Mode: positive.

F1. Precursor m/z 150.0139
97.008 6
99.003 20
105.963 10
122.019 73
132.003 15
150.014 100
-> Losses from the precursor: H2O to 132.003, CO to 122.019. No confident formula. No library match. RT 1.4 min.

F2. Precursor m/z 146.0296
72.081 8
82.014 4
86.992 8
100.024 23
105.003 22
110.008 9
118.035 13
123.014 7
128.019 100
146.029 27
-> Probably not a sample metabolite as such: magnesium adduct ion, MgC3H8NO4+. Confidence 0.95. RT 1.4 min.

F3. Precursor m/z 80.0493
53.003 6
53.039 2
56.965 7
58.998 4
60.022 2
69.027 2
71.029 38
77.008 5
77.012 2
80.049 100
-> Ion formula probably C5H6N+. This spectrum alone may not be enough to confirm it. RT 1.4 min.

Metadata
Sample origin: Homo sapiens
This injection: method: LC-MS/MS positive, data-dependent MS2 setting IE2; material: vaginal fluid
Title: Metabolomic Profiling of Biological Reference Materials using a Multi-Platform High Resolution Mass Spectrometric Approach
Keywords: Metabolomics, Biofluid
